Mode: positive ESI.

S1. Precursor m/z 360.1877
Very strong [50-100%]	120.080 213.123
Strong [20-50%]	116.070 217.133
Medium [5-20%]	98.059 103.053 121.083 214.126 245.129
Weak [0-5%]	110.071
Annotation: [M+H]+ of C19H25N3O4; probably Phe-Pro-Pro, NC(Cc1ccccc1)C(=O)N1CCCC1C(=O)N1CCCC1C(=O)O or a near isomer. Class: Polypeptides. tR 3.7 min.
Fragment ions: 98.059 C5H8NO+ | 103.053 C8H7+ | 116.070 C5H10NO2+ | 213.123 C10H17N2O3+ | 217.133 C13H17N2O+ | 245.129 C14H17N2O2+
Chance of each structure for C19H25N3O4 [M+H]+: Phe-Pro-Pro, NC(Cc1ccccc1)C(=O)N1CCCC1C(=O)N1CCCC1C(=O)O, p=0.76 | something else, p=0.24

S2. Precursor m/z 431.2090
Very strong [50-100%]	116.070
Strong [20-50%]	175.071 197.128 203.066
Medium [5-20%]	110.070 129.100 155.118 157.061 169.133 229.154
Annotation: Ion C18H31N4O8+, likely [M+H]+ of C18H30N4O8; structure open. This scan alone may not settle the call. tR 3.7 min.
Fragment ions: 110.070 C5H8N3+ | 116.070 C5H10NO2+ | 129.100 C6H13N2O+ | 155.118 C8H15N2O+ | 157.061 C6H9N2O3+ | 169.133 C9H17N2O+ | 175.071 C6H11N2O4+ | 197.128 C10H17N2O2+ | 203.066 C7H11N2O5+ | 229.154 C11H21N2O3+

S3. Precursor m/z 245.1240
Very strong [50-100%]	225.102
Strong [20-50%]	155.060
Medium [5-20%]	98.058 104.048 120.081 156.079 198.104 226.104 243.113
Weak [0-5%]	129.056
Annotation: Ion C14H17N2O2+, likely [M+H]+ of C14H16N2O2; structure open. tR 3.8 min.

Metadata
Source: Photorhabdus or Xenorhabdus
Mass spectrometer: impact
Study design: A screen of 114 Photorhabdus and Xenorhabdus strains from Thailand, each extracted with methanol after growth in two different media. The aim is to profile the secondary metabolites of the strains.
Preparation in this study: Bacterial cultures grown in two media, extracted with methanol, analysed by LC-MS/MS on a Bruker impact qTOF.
Sample: material: bacterial culture extract; extract: methanol; method: Bruker impact qTOF LC-MS/MS
Study: PhotoXeno Thai screen
